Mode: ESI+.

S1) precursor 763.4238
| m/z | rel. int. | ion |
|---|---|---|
| 763.4237 | 100 | C39H64NaO13+ precursor |
| 535.2885 | 8 | C27H44NaO9+ |
| 469.2049 | 6 | C21H34NaO10+ |
| 79.0550 | 6 | C6H7+ |
| 85.0290 | 6 | C4H5O2+ |
| 93.0706 | 5 | C7H9+ |
| 91.0549 | 5 | C7H7+ |
| 67.0551 | 4 | C5H7+ |
| 105.0701 | 4 | C8H9+ |
| 73.0292 | 4 | C3H5O2+ |
| 81.0706 | 4 | C6H9+ |
| 61.0294 | 4 | C2H5O2+ |
| 69.0343 | 3 | C4H5O+ |
| 97.0291 | 3 | C5H5O2+ |
Annotation: Best ion formula, uncertain: C39H64NaO13+. Collision energy 27.5.

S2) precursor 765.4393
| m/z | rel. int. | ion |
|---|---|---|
| 765.4398 | 100 | C39H66NaO13+ precursor |
| 519.2932 | 10 | C27H44NaO8+ |
| 61.0293 | 6 | C2H5O2+ |
| 81.0707 | 6 | C6H9+ |
| 97.0290 | 5 | C5H5O2+ |
| 67.0551 | 5 | C5H7+ |
| 73.0292 | 5 | C3H5O2+ |
| 93.0705 | 5 | C7H9+ |
| 79.0549 | 4 | C6H7+ |
| 95.0862 | 4 | C7H11+ |
| 443.1888 | 4 | C19H32NaO10+ |
| 69.0344 | 4 | C4H5O+ |
| 91.0398 | 4 | C3H7O3+ |
| 487.2138 | 3 |  |
Annotation: C39H66NaO13+; most likely C39H66O13 as [M+Na]+. No structure assigned. Collision energy 27.5.

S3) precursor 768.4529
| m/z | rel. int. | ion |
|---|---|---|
| 571.3631 | 100 | C34H51O7+ |
| 291.1957 | 58 | C18H27O3+ |
| 281.1749 | 43 | C16H25O4+ |
| 79.0550 | 34 | C6H7+ |
| 93.0705 | 33 | C7H9+ |
| 67.0551 | 31 | C5H7+ |
| 91.0549 | 28 | C7H7+ |
| 365.2325 | 28 | C21H33O5+ |
| 81.0706 | 23 | C6H9+ |
| 105.0704 | 22 | C8H9+ |
| 69.0707 | 19 | C5H9+ |
| 119.0859 | 16 | C9H11+ |
| 147.1170 | 15 | C11H15+ |
| 55.0551 | 14 | C4H7+ |
Annotation: C40H66NO13+; most likely C40H62O13 as [M+NH4]+. No structure assigned. Collision energy 27.5.

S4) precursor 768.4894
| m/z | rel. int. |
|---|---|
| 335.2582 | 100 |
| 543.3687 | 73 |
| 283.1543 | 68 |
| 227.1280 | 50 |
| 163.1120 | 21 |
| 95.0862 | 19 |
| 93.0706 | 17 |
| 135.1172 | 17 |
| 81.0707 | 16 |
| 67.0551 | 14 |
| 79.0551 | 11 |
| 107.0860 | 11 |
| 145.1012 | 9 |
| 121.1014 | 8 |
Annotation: Fragments with one fitting formula: 163.1120 C11H15O+, 145.1012 C11H13+, 135.1172 C10H15+, 121.1014 C9H13+, 107.0860 C8H11+, 95.0862 C7H11+, 93.0706 C7H9+. Collision energy 27.5.

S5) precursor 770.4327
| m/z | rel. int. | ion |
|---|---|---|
| 253.1436 | 100 | C14H21O4+ |
| 573.3422 | 73 | C33H49O8+ |
| 133.1013 | 66 | C10H13+ |
| 283.1538 | 66 | C15H23O5+ |
| 81.0706 | 64 | C6H9+ |
| 67.0551 | 59 | C5H7+ |
| 91.0548 | 58 | C7H7+ |
| 479.2644 | 53 | C26H39O8+ |
| 93.0704 | 51 | C7H9+ |
| 109.1016 | 51 | C8H13+ |
| 105.0703 | 50 | C8H9+ |
| 79.0549 | 46 | C6H7+ |
| 107.0860 | 43 | C8H11+ |
| 365.2322 | 28 | C21H33O5+ |
Annotation: C39H64NO14+; most likely C39H60O14 as [M+NH4]+. No structure assigned. Collision energy 27.5.

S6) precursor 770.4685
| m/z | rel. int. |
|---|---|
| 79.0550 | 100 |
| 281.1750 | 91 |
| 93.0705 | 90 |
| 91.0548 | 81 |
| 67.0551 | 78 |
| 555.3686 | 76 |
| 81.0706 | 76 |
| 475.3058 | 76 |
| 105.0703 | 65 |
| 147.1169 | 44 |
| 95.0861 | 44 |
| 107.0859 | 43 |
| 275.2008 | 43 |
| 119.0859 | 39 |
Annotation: Fragments with one fitting formula: 147.1169 C11H15+, 119.0859 C9H11+, 107.0859 C8H11+, 105.0703 C8H9+, 95.0861 C7H11+, 93.0705 C7H9+, 91.0548 C7H7+, 81.0706 C6H9+. Collision energy 27.5.

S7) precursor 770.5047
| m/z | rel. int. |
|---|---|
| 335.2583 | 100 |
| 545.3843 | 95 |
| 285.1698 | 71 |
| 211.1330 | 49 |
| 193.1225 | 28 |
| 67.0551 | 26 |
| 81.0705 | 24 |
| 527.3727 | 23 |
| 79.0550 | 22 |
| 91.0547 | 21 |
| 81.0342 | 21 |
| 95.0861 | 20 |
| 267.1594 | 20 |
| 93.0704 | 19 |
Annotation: Fragments with one fitting formula: 95.0861 C7H11+, 93.0704 C7H9+, 91.0547 C7H7+, 81.0705 C6H9+, 81.0342 C5H5O+. Collision energy 27.5.

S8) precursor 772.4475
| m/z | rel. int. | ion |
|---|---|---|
| 477.2851 | 100 | C27H41O7+ |
| 283.1541 | 65 | C15H23O5+ |
| 81.0706 | 58 | C6H9+ |
| 93.0705 | 52 | C7H9+ |
| 67.0551 | 50 | C5H7+ |
| 79.0550 | 42 | C6H7+ |
| 91.0548 | 35 | C7H7+ |
| 107.0860 | 32 | C8H11+ |
| 163.1119 | 26 | C11H15O+ |
| 269.1749 | 25 | C15H25O4+ |
| 81.0342 | 24 | C5H5O+ |
| 95.0861 | 23 | C7H11+ |
| 463.2692 | 23 | C26H39O7+ |
| 105.0704 | 22 | C8H9+ |
Annotation: C39H66NO14+; most likely C39H62O14 as [M+NH4]+. No structure assigned. Collision energy 27.5.

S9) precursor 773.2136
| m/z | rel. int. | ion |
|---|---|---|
| 303.0499 | 100 | C15H11O7+ |
| 465.1032 | 29 | C21H21O12+ |
| 85.0291 | 11 | C4H5O2+ |
| 71.0500 | 6 | C4H7O+ |
| 229.0495 | 3 |  |
Annotation: C33H41O21+; most likely C33H40O21 as [M+H]+. No structure assigned. Collision energy 27.5.
Ranked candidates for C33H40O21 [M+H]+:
  CC1OC(OC2C(Oc3c(-c4ccc(O)c(O)c4)oc4cc(OC5OC(CO)C(O)C(O)C5O)cc(O)c4c3=O)OC(CO)C(O)C2O)C(O)C(O)C1O, p=0.08
  CC1OC(OCC2OC(Oc3c(-c4ccc(O)cc4)oc4cc(O)c(OC5OC(CO)C(O)C(O)C5O)c(O)c4c3=O)C(O)C(O)C2O)C(O)C(O)C1O, p=0.04
  CC1OC(OCC2OC(Oc3cc(O)c4c(=O)c(OC5OC(CO)C(O)C(O)C5O)c(-c5ccc(O)c(O)c5)oc4c3)C(O)C(O)C2O)C(O)C(O)C1O, p=0.03
  something else, p=0.85

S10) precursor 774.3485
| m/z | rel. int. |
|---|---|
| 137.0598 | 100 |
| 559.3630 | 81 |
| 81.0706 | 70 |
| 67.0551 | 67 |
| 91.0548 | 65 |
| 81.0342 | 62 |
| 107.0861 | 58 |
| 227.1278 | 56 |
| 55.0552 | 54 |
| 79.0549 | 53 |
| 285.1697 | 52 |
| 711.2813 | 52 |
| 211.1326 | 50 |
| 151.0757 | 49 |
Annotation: Fragments with one fitting formula: 151.0757 C9H11O2+, 107.0861 C8H11+, 91.0548 C7H7+, 81.0706 C6H9+, 79.0549 C6H7+. Collision energy 27.5.

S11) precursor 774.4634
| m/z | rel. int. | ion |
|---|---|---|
| 285.1698 | 100 | C15H25O5+ |
| 81.0342 | 91 | C5H5O+ |
| 211.1329 | 88 | C12H19O3+ |
| 81.0706 | 85 | C6H9+ |
| 91.0549 | 83 | C7H7+ |
| 67.0551 | 76 | C5H7+ |
| 79.0549 | 73 | C6H7+ |
| 93.0705 | 72 | C7H9+ |
| 479.3008 | 67 | C27H43O7+ |
| 559.3631 | 66 |  |
| 105.0703 | 65 | C8H9+ |
| 193.1225 | 59 | C12H17O2+ |
| 275.2007 | 49 | C18H27O2+ |
| 349.2372 | 47 | C21H33O4+ |
Annotation: C39H68NO14+; most likely C39H64O14 as [M+NH4]+. No structure assigned. Collision energy 27.5.

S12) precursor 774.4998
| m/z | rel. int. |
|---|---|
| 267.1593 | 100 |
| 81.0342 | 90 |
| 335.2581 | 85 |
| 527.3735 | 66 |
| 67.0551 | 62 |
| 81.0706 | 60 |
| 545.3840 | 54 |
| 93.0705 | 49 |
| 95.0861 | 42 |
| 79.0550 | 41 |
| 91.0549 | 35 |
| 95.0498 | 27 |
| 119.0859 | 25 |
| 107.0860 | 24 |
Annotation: Fragments with one fitting formula: 119.0859 C9H11+, 107.0860 C8H11+, 95.0861 C7H11+, 95.0498 C6H7O+, 93.0705 C7H9+, 91.0549 C7H7+. Collision energy 27.5.

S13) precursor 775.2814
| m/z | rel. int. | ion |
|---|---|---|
| 167.0706 | 100 | C9H11O3+ |
| 181.0497 | 52 | C9H9O4+ |
| 417.1549 | 33 | C22H25O8+ |
| 775.2811 | 28 | C38H47O17+ precursor |
| 385.1284 | 25 | C21H21O7+ |
| 173.0600 | 22 | C11H9O2+ |
| 613.2286 | 13 | C32H37O12+ |
| 145.0650 | 11 | C10H9O+ |
| 117.0703 | 8 | C9H9+ |
| 123.0445 | 7 | C7H7O2+ |
| 205.0860 | 6 | C12H13O3+ |
| 357.1338 | 6 | C20H21O6+ |
| 233.0810 | 6 | C13H13O4+ |
| 115.0546 | 6 | C9H7+ |
Annotation: C38H47O17+; most likely C38H46O17 as [M+H]+. No structure assigned. Collision energy 27.5.

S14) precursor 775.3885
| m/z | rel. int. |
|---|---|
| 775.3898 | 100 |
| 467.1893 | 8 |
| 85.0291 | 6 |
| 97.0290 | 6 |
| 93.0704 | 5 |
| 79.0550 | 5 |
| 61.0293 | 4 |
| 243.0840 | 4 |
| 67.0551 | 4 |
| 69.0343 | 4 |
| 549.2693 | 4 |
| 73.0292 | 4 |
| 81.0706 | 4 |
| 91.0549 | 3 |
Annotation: Fragments with one fitting formula: 97.0290 C5H5O2+, 93.0704 C7H9+, 91.0549 C7H7+, 85.0291 C4H5O2+. Collision energy 27.5.

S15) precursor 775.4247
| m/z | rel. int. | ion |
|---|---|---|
| 775.4241 | 100 | C40H64NaO13+ precursor |
| 465.2104 | 9 | C22H34NaO9+ |
| 79.0550 | 6 | C6H7+ |
| 81.0707 | 6 | C6H9+ |
| 85.0291 | 5 | C4H5O2+ |
| 551.2831 | 5 | C27H44NaO10+ |
| 91.0549 | 5 | C7H7+ |
| 93.0705 | 5 | C7H9+ |
| 67.0551 | 5 | C5H7+ |
| 61.0293 | 4 | C2H5O2+ |
| 105.0703 | 4 | C8H9+ |
| 97.0291 | 4 | C5H5O2+ |
| 81.0343 | 3 | C5H5O+ |
| 91.0397 | 3 | C3H7O3+ |
Annotation: C40H64NaO13+; most likely C40H64O13 as [M+Na]+. No structure assigned. Collision energy 27.5.

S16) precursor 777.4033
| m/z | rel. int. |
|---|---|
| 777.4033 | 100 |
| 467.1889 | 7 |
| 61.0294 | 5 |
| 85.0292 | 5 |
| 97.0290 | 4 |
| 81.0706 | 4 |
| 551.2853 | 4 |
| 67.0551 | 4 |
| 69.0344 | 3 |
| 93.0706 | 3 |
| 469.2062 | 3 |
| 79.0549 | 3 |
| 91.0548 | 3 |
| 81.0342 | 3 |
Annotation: Fragments with one fitting formula: 97.0290 C5H5O2+, 93.0706 C7H9+, 91.0548 C7H7+, 81.0342 C5H5O+, 79.0549 C6H7+. Collision energy 27.5.

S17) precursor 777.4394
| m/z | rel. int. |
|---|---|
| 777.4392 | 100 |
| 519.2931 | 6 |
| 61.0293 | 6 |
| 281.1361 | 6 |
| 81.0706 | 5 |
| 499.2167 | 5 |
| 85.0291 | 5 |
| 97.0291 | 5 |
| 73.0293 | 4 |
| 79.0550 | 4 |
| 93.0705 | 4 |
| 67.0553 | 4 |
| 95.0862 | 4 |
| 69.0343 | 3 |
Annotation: Fragments with one fitting formula: 97.0291 C5H5O2+, 95.0862 C7H11+, 93.0705 C7H9+, 85.0291 C4H5O2+, 81.0706 C6H9+. Collision energy 27.5.

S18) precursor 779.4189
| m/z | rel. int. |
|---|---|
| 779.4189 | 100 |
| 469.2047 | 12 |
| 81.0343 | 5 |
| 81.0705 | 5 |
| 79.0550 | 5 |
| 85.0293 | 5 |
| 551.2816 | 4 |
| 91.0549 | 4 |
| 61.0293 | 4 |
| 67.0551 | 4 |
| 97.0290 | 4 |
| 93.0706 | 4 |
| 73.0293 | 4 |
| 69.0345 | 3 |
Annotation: Fragments with one fitting formula: 97.0290 C5H5O2+, 93.0706 C7H9+, 91.0549 C7H7+, 81.0705 C6H9+. Collision energy 27.5.

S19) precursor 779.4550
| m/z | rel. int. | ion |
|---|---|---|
| 779.4551 | 100 | C40H68NaO13+ precursor |
| 519.2932 | 9 | C27H44NaO8+ |
| 501.2311 | 7 | C22H38NaO11+ |
| 61.0293 | 5 | C2H5O2+ |
| 67.0550 | 5 | C5H7+ |
| 85.0291 | 5 | C4H5O2+ |
| 97.0290 | 5 | C5H5O2+ |
| 283.1520 | 5 | C13H24NaO5+ |
| 73.0292 | 4 | C3H5O2+ |
| 81.0706 | 4 | C6H9+ |
| 95.0861 | 4 | C7H11+ |
| 79.0550 | 3 | C6H7+ |
| 93.0705 | 3 | C7H9+ |
| 91.0396 | 3 | C3H7O3+ |
Annotation: C40H68NaO13+; most likely C40H68O13 as [M+Na]+. No structure assigned. Collision energy 27.5.

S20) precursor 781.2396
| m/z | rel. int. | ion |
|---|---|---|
| 229.0709 | 100 | C10H13O6+ |
| 211.0604 | 53 | C10H11O5+ |
| 119.0495 | 31 | C8H7O+ |
| 147.0443 | 30 | C9H7O2+ |
| 165.0549 | 26 | C9H9O3+ |
| 183.0654 | 21 | C9H11O4+ |
| 193.0499 | 17 | C10H9O4+ |
| 137.0599 | 13 | C8H9O2+ |
| 91.0549 | 13 | C7H7+ |
| 121.0653 | 12 | C8H9O+ |
| 149.0598 | 8 | C9H9O2+ |
| 85.0290 | 6 | C4H5O2+ |
| 67.0551 | 5 | C5H7+ |
| 175.0392 | 5 | C10H7O3+ |
Annotation: Best ion formula, uncertain: C32H45O22+. Collision energy 27.5.

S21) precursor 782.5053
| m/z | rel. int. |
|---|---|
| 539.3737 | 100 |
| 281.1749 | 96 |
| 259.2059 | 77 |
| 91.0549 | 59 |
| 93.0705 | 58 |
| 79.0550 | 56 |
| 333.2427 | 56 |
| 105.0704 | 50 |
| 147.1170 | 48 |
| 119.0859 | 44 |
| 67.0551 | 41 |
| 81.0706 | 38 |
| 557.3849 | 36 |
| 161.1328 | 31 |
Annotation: Fragments with one fitting formula: 161.1328 C12H17+, 147.1170 C11H15+, 119.0859 C9H11+, 105.0704 C8H9+, 93.0705 C7H9+, 91.0549 C7H7+, 81.0706 C6H9+. Collision energy 27.5.

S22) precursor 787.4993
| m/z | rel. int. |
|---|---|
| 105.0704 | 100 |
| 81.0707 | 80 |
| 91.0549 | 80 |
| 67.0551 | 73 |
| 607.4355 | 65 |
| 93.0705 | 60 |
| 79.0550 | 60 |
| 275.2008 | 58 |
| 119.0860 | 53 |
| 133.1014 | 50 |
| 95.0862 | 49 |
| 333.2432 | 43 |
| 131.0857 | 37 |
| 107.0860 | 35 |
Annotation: Losses from the precursor: C6H12O6 to 607.4355. Fragments with one fitting formula: 133.1014 C10H13+, 131.0857 C10H11+, 119.0860 C9H11+, 107.0860 C8H11+, 105.0704 C8H9+, 95.0862 C7H11+, 93.0705 C7H9+, 91.0549 C7H7+. Collision energy 27.5.

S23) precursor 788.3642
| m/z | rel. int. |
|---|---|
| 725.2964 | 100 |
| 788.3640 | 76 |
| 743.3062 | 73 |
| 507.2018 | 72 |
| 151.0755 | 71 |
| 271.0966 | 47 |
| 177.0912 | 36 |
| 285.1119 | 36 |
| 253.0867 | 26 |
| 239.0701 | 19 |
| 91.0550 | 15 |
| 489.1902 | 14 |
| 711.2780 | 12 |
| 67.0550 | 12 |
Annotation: Losses from the precursor: C2H7N to 743.3062. Collision energy 27.5.

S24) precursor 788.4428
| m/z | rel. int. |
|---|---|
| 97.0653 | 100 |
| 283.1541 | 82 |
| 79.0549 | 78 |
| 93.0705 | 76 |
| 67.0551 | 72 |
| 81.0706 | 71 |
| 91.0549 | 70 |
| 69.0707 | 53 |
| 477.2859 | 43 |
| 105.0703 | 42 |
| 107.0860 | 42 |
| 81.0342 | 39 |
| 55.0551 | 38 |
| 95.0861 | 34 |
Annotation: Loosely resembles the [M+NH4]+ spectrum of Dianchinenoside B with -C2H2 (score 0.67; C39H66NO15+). Fragments with one fitting formula: 107.0860 C8H11+, 105.0703 C8H9+, 97.0653 C6H9O+, 95.0861 C7H11+, 93.0705 C7H9+, 91.0549 C7H7+, 81.0706 C6H9+, 79.0549 C6H7+. Collision energy 27.5.

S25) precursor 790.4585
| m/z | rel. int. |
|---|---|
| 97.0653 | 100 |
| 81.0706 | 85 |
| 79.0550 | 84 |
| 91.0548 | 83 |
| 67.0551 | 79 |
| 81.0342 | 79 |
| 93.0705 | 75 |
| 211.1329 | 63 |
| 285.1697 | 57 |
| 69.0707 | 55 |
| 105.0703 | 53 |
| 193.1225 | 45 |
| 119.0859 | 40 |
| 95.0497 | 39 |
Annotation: Fragments with one fitting formula: 119.0859 C9H11+, 105.0703 C8H9+, 97.0653 C6H9O+, 95.0497 C6H7O+, 93.0705 C7H9+, 91.0548 C7H7+, 81.0706 C6H9+, 81.0342 C5H5O+. Collision energy 27.5.

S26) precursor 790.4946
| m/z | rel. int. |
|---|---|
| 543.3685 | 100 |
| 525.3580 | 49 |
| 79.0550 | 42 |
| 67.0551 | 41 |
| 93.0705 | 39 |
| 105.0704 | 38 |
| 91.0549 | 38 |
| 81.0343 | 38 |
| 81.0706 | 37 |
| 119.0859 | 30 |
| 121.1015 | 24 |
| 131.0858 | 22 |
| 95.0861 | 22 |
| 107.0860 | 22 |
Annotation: Fragments with one fitting formula: 131.0858 C10H11+, 121.1015 C9H13+, 119.0859 C9H11+, 107.0860 C8H11+, 105.0704 C8H9+, 95.0861 C7H11+, 93.0705 C7H9+, 91.0549 C7H7+. Collision energy 27.5.

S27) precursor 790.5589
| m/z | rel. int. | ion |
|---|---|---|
| 184.0735 | 100 | C5H15NO4P+ |
| 86.0971 | 30 | C5H12N+ |
| 125.0001 | 20 | C2H6O4P+ |
| 60.0817 | 6 | C3H10N+ |
| 790.5588 | 5 | C42H81NO10P+ precursor |
| 71.0738 | 4 |  |
| 104.1076 | 3 |  |
| 98.9846 | 3 |  |
Annotation: A weak lead: PC 34:2;O2, C42H80NO10P, [M+H]+. Collision energy 27.5.

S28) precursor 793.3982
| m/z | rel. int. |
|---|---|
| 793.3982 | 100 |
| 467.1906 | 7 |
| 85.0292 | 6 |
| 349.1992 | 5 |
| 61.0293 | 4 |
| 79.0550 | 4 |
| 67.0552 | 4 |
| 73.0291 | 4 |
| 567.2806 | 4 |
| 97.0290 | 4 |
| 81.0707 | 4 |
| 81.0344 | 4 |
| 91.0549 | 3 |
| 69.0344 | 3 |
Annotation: Fragments with one fitting formula: 97.0290 C5H5O2+, 91.0549 C7H7+, 73.0291 C3H5O2+. Collision energy 27.5.

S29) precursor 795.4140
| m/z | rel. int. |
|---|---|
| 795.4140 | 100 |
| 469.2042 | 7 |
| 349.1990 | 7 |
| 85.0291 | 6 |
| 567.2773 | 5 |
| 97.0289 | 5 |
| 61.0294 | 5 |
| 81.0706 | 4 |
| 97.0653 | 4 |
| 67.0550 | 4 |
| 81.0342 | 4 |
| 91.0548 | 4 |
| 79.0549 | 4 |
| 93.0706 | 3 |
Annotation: Fragments with one fitting formula: 97.0653 C6H9O+, 97.0289 C5H5O2+, 93.0706 C7H9+, 91.0548 C7H7+, 85.0291 C4H5O2+, 81.0706 C6H9+, 81.0342 C5H5O+, 79.0549 C6H7+. Collision energy 27.5.

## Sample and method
Organism listed for the study: Forsythia viridissima
MS platform: Q Exactive
Project: Reference metabolome of Forsythia viridissima, several tissues, redundant spectra removed
